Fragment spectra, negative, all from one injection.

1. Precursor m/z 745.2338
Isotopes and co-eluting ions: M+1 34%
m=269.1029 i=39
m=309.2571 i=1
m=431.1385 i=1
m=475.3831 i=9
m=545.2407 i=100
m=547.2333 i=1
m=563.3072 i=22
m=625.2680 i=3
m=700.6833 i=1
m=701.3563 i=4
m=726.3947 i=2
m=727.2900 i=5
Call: Ranked ion formulas (unconfirmed): C28H47N2O17P2- 0.11. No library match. RT 55.7 min. CE 35.

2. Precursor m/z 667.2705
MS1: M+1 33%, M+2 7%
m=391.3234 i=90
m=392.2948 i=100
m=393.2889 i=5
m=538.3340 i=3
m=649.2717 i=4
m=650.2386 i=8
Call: Formula: undetermined. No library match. RT 55.8 min. CE 35.

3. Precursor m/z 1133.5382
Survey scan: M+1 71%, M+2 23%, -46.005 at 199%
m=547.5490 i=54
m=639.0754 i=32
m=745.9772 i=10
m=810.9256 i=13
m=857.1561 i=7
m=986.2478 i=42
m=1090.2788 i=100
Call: Best ion formula, uncertain: C54H85O25-. Some main peaks are unassigned, so the spectrum may be mixed. RT 56.1 min. CE 35.

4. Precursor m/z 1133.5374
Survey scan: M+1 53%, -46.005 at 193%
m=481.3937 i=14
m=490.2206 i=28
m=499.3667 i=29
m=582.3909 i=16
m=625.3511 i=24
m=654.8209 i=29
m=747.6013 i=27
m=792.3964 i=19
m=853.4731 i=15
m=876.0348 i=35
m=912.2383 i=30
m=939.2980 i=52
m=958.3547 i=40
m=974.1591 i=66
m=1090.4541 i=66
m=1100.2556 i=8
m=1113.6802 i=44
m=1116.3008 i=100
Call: Best ion formula, uncertain: C54H85O25-. Some main peaks are unassigned, so the spectrum may be mixed. RT 56.1 min. CE 35.

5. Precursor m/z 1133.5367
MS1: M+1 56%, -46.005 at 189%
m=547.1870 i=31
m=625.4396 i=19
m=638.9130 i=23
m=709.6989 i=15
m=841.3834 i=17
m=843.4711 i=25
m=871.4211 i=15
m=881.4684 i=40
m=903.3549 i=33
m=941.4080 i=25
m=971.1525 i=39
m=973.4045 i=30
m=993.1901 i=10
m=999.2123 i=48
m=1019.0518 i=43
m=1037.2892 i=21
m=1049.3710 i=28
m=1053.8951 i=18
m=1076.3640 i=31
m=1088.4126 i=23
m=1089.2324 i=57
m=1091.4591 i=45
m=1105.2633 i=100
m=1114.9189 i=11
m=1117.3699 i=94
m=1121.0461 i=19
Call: Best ion formula, uncertain: C54H85O25-. Some main peaks are unassigned, so the spectrum may be mixed. RT 56.2 min. CE 35.

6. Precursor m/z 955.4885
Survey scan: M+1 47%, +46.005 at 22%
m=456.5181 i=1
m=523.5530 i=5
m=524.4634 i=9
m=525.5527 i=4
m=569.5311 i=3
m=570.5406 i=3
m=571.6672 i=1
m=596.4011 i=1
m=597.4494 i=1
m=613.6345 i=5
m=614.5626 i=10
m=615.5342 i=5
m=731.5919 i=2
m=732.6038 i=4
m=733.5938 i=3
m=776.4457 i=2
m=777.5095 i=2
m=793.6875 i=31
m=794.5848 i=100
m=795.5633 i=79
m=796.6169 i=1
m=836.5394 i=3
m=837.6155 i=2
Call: Best ion formula, uncertain: C48H75O19-. Another ion of the same compound would help confirm this. Some main peaks are unassigned, so the spectrum may be mixed. RT 56.8 min. CE 35.

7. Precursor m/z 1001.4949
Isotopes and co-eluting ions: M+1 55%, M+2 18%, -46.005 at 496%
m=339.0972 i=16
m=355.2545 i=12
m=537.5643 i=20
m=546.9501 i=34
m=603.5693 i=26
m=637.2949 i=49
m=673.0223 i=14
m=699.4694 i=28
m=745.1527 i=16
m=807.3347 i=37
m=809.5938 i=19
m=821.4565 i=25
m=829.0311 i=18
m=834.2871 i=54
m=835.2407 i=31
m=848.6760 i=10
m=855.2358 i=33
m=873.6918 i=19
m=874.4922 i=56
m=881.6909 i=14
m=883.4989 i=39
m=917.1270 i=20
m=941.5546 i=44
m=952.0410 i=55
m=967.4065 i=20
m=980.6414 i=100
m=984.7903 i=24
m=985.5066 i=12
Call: Best ion formula, uncertain: C49H77O21-. Some main peaks are unassigned, so the spectrum may be mixed. RT 56.8 min. CE 35.

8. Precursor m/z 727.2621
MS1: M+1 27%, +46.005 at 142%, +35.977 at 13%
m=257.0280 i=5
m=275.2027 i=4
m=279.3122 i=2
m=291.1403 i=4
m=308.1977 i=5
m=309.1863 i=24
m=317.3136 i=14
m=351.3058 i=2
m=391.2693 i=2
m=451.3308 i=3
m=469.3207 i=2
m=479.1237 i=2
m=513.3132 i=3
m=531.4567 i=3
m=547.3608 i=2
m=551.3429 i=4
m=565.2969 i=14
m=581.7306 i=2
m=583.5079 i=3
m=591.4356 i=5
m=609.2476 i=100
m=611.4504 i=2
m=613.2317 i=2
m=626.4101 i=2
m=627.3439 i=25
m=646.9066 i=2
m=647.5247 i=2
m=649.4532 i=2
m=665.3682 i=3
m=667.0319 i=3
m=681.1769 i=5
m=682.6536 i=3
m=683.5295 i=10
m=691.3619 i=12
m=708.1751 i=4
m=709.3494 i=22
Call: Ranked ion formulas (unconfirmed): C38H39N4O11- 0.10. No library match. RT 57.1 min. CE 35.

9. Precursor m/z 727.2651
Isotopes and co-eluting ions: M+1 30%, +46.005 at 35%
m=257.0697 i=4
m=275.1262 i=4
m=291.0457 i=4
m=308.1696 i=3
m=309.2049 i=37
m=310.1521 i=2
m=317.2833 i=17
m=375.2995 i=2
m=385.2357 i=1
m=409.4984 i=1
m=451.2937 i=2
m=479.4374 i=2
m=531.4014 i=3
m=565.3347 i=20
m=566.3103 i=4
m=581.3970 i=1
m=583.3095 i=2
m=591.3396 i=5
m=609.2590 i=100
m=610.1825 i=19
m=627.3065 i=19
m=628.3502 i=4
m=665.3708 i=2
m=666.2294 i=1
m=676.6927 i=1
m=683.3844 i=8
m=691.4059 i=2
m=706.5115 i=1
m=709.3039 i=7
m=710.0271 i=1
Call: Ranked ion formulas (unconfirmed): C25H52N4O14PS2- 0.18. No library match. RT 57.2 min. CE 35.

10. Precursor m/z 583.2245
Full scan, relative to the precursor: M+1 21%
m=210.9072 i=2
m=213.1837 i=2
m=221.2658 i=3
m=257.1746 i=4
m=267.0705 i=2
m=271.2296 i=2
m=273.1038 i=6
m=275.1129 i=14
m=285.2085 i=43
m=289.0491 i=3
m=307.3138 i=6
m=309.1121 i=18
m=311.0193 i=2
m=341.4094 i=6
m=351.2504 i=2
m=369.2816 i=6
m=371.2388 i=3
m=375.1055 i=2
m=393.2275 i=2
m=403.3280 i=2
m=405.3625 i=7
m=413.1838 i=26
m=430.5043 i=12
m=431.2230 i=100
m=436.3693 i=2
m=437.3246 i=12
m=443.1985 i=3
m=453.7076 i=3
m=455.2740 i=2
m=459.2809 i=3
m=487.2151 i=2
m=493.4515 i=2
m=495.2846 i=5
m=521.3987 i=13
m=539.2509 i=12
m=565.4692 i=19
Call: Best ion formula, uncertain: C24H39O16-. Some main peaks are unassigned, so the spectrum may be mixed. RT 57.3 min. CE 35.

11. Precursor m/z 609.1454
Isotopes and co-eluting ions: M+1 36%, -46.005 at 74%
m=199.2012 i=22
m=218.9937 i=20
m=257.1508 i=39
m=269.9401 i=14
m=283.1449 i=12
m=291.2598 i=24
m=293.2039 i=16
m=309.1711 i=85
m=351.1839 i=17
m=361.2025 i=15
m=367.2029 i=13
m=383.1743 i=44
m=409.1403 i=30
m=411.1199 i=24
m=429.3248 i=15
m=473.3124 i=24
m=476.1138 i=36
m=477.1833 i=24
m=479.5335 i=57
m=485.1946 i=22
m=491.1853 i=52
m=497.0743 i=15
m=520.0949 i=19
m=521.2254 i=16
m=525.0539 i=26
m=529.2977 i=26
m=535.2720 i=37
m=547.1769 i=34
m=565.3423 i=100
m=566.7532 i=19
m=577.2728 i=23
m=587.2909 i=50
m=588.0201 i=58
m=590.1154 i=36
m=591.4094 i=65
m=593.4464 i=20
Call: Best ion formula, uncertain: C27H29O16-. A better scan would help confirm this. Some main peaks are unassigned, so the spectrum may be mixed. RT 57.4 min. CE 35.

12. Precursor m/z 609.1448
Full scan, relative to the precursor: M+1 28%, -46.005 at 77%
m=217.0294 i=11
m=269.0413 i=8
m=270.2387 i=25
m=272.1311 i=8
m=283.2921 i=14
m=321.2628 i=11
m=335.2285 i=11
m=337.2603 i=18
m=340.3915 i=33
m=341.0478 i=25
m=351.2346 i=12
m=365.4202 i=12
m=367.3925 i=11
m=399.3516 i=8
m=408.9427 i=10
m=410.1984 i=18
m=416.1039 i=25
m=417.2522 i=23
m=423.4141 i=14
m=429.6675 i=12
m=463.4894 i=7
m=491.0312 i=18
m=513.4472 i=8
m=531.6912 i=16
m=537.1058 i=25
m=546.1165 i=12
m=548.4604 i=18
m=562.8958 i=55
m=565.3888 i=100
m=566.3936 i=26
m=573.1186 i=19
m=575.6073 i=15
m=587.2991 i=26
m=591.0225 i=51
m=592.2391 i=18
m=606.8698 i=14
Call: Best ion formula, uncertain: C27H29O16-. Some main peaks are unassigned, so the spectrum may be mixed. RT 57.4 min. CE 35.

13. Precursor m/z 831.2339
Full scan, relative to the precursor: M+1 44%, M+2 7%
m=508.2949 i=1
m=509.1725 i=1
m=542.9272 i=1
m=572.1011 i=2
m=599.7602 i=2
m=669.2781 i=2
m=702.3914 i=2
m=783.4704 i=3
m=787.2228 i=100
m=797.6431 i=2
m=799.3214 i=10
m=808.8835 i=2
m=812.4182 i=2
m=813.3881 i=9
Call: Best ion formula, uncertain: C39H43O20-. A better scan would help confirm this. Some main peaks are unassigned, so the spectrum may be mixed. RT 57.5 min. CE 35.

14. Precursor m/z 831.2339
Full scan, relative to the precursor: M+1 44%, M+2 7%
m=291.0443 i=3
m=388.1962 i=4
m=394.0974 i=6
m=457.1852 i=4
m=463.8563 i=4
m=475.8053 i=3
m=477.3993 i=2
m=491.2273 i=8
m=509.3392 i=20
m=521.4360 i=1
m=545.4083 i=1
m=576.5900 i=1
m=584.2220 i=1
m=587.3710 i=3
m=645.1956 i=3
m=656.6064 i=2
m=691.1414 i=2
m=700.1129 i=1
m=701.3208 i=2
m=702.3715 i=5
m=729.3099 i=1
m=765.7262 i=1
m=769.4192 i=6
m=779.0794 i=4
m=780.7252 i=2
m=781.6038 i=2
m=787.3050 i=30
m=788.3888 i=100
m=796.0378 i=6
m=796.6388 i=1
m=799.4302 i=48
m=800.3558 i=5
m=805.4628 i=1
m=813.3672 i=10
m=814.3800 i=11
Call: Best ion formula, uncertain: C39H43O20-. A better scan would help confirm this. Some main peaks are unassigned, so the spectrum may be mixed. RT 57.5 min. CE 35.

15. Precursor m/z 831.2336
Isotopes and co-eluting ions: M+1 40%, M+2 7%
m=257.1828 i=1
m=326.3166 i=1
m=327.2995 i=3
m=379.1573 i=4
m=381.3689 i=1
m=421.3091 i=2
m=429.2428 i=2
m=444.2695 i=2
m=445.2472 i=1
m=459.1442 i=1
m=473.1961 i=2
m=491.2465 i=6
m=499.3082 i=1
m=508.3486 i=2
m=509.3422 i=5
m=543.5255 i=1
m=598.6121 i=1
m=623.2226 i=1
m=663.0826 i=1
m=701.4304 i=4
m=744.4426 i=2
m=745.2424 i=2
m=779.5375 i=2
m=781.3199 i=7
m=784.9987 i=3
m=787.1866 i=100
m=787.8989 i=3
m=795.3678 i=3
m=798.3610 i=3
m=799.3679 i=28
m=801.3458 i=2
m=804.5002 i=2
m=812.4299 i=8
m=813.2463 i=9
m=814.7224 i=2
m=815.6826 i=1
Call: Best ion formula, uncertain: C39H43O20-. A better scan would help confirm this. Some main peaks are unassigned, so the spectrum may be mixed. RT 57.5 min. CE 35.

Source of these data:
Listed for the study as a whole: Petroselinum crispum, blank sample
Instrument: LTQ-FT (Thermo Fisher Scientific)
Sample metadata: treatment: cultivation shelf grown, 15N labeled; organism: Petroselinum crispum; cultivar: Paramount; tissue: root
Study: LC-MS analysis of parsley
Accession: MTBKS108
